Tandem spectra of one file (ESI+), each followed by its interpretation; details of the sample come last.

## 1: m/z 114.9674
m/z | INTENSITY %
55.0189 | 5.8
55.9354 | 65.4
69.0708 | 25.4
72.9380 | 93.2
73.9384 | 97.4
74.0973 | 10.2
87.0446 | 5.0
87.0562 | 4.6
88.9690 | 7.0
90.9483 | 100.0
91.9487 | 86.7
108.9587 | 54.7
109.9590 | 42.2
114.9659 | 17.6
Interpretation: Likely inorganic or metal-containing ion. (p = 0.80). Retention 18.4 min.

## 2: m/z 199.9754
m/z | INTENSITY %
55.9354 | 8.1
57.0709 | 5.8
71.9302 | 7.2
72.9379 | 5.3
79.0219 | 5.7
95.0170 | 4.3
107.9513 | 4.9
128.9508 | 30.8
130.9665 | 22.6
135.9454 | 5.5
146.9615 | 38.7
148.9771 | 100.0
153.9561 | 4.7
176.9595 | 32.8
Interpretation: Likely inorganic or metal-containing ion. (p = 0.80). Retention 20.1 min.

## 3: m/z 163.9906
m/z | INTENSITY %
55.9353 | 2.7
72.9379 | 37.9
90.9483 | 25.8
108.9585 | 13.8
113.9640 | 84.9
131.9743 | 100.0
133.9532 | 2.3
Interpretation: Likely inorganic or metal-containing ion. (p = 0.80). Retention 19.0 min.

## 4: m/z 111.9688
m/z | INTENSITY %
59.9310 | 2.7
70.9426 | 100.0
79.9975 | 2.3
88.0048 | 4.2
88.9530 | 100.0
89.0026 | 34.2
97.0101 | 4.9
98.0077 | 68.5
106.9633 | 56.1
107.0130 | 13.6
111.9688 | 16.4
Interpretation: Likely inorganic or metal-containing ion. (p = 0.80). Retention 19.4 min.

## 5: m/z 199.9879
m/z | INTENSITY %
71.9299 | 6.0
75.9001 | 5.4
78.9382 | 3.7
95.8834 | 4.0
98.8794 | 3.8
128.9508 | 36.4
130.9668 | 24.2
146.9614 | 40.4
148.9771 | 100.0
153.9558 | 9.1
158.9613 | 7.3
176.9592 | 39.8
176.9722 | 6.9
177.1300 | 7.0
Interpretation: Likely inorganic or metal-containing ion. (p = 0.80). Retention 19.7 min.

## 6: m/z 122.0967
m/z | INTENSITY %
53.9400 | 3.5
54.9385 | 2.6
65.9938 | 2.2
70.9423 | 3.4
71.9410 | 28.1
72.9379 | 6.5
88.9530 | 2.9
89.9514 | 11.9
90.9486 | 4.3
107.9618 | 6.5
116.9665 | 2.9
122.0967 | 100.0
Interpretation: Likely inorganic or metal-containing ion. (p = 0.80). Retention 19.8 min.

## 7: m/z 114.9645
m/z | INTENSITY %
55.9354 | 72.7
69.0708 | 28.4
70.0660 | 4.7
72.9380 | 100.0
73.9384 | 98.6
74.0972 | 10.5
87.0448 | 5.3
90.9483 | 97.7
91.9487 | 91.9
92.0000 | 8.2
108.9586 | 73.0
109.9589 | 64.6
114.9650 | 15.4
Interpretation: Likely inorganic or metal-containing ion. (p = 0.80). Retention 19.7 min.

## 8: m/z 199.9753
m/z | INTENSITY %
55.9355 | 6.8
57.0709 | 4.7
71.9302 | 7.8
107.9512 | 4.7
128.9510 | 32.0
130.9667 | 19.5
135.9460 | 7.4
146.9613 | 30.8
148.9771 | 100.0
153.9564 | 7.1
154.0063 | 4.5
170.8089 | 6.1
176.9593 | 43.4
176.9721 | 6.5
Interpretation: Likely inorganic or metal-containing ion. (p = 0.80). Retention 19.0 min.

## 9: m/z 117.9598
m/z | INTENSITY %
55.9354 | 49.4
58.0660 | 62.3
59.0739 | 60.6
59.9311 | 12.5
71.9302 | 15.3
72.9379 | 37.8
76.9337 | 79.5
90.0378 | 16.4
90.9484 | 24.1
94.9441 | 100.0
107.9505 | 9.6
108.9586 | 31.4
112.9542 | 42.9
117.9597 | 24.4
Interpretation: Likely inorganic or metal-containing ion. (p = 0.80). Retention 19.1 min.

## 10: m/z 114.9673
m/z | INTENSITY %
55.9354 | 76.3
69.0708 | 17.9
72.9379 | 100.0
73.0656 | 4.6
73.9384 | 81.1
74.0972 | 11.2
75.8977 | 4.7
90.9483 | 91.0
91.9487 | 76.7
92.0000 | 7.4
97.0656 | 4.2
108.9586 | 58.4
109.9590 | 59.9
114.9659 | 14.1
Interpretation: Likely inorganic or metal-containing ion. (p = 0.80). Retention 19.5 min.

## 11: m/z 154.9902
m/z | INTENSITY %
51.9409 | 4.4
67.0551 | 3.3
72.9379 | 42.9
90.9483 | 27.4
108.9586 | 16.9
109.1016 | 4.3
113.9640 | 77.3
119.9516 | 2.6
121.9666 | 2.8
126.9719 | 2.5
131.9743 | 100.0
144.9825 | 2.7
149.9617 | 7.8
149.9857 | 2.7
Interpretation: Likely inorganic or metal-containing ion. (p = 0.80). Retention 19.1 min.

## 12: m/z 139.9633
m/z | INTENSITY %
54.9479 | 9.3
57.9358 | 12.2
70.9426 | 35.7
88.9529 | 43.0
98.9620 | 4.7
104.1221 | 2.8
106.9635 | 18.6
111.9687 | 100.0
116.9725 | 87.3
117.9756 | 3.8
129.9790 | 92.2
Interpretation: Likely inorganic or metal-containing ion. (p = 0.80). Retention 20.0 min.

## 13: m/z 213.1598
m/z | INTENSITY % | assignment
52.0021 | 5.5 | 
60.0325 | 6.0 | 
87.9034 | 6.1 | 
88.0763 | 100.0 | C4H10NO+ (C7H11NO lost)
114.0554 | 9.9 | C5H8NO2+ (C6H13N lost)
128.0809 | 8.4 | 
194.8135 | 6.3 | 
213.1602 | 58.0 | precursor
Interpretation: C11H21N2O2+; most likely C11H20N2O2 as [M+H]+. No structure assigned. (p = 0.86). Retention 18.8 min.

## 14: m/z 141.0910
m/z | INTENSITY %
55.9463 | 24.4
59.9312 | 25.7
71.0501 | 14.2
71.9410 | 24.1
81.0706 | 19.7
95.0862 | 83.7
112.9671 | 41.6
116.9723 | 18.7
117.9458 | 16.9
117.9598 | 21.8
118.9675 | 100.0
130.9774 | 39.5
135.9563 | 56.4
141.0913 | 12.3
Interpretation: C8H13O2+; most likely C8H12O2 as [M+H]+. No structure assigned. Some main peaks are unassigned, so the spectrum may be mixed. Retention 19.2 min.

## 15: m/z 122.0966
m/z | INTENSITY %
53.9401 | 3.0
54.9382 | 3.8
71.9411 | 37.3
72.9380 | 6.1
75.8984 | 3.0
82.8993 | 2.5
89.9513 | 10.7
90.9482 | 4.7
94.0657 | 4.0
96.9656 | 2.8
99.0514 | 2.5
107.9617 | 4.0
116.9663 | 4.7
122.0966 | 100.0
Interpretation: Likely inorganic or metal-containing ion. (p = 0.80). Retention 19.3 min.

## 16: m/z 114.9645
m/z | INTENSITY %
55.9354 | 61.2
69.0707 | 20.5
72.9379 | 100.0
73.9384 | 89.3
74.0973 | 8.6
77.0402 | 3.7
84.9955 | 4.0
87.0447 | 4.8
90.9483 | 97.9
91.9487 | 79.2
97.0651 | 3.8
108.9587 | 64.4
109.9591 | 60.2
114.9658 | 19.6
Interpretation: Likely inorganic or metal-containing ion. (p = 0.80). Retention 19.1 min.

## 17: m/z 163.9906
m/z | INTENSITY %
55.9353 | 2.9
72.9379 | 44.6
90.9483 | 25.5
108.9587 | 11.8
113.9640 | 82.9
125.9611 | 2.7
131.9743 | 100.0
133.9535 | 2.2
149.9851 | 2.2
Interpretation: Likely inorganic or metal-containing ion. (p = 0.80). Retention 19.9 min.

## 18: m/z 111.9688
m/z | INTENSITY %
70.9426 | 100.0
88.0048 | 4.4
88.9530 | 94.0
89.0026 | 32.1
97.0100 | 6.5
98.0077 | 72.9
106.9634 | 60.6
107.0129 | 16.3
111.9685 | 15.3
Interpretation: Likely inorganic or metal-containing ion. (p = 0.80). Retention 19.8 min.

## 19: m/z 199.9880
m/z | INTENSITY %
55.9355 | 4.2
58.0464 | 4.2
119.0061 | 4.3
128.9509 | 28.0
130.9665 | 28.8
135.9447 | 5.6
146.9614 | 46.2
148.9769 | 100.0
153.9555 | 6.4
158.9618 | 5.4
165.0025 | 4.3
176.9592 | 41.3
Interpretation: Likely inorganic or metal-containing ion. (p = 0.80). Retention 18.8 min.

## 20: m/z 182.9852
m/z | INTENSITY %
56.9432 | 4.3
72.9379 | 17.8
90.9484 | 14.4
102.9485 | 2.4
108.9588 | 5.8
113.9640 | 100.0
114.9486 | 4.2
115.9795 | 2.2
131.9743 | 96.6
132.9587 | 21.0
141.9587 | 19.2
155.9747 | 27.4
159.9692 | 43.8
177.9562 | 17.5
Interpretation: Likely inorganic or metal-containing ion. (p = 0.80). Retention 19.6 min.

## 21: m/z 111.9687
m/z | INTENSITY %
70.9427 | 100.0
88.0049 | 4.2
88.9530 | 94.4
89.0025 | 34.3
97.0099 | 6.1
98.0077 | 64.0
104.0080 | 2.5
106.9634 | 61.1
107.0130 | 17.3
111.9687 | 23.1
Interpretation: Likely inorganic or metal-containing ion. (p = 0.80). Retention 18.7 min.

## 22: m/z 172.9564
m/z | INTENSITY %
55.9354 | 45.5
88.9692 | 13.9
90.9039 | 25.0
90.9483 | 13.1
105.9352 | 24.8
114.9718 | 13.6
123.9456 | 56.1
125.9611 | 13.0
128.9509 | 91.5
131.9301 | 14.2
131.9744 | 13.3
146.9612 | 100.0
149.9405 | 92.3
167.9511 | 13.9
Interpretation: Likely inorganic or metal-containing ion. (p = 0.80). Retention 19.3 min.

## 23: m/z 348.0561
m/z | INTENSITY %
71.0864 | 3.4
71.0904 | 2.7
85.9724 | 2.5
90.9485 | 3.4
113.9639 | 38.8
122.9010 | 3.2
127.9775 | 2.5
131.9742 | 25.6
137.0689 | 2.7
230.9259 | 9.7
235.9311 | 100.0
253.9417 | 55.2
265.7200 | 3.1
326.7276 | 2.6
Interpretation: Likely inorganic or metal-containing ion. (p = 0.65). Retention 18.8 min.

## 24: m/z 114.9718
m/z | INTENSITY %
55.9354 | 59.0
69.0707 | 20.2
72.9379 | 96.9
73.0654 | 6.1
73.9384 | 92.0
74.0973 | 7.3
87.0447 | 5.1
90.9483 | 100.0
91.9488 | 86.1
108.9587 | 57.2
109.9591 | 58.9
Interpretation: Likely inorganic or metal-containing ion. (p = 0.80). Retention 19.8 min.

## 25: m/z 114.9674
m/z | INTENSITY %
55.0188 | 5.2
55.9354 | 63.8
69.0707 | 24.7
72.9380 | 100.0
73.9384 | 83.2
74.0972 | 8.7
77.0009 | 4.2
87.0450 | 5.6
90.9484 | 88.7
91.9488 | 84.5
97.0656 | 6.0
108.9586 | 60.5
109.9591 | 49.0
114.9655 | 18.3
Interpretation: Likely inorganic or metal-containing ion. (p = 0.80). Retention 18.8 min.

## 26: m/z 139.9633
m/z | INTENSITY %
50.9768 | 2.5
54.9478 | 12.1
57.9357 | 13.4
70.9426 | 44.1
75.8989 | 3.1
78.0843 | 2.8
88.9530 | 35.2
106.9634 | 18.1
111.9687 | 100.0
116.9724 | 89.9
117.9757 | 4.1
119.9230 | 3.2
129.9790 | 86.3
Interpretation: Likely inorganic or metal-containing ion. (p = 0.80). Retention 19.3 min.

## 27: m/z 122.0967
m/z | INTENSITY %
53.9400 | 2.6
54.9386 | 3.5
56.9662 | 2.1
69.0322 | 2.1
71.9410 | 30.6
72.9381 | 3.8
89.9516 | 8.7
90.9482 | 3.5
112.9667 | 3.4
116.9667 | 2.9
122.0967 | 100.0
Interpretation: Likely inorganic or metal-containing ion. (p = 0.80). Retention 18.6 min.

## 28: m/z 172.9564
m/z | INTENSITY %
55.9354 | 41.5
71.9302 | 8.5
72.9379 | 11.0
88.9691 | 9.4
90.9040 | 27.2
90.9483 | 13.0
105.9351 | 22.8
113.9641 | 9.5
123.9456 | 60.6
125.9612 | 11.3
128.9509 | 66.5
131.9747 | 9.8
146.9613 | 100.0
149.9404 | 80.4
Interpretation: Likely inorganic or metal-containing ion. (p = 0.80). Retention 19.6 min.

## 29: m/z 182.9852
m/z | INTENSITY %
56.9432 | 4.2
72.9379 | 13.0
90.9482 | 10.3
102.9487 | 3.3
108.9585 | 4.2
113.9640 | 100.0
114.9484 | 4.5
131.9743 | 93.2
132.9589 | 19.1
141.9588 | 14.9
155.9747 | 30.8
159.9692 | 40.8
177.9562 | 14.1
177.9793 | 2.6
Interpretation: Likely inorganic or metal-containing ion. (p = 0.80). Retention 18.9 min.

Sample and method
MS platform: Q Exactive
Run type: blank
Method: iterative inclusion list acquisition
Dataset: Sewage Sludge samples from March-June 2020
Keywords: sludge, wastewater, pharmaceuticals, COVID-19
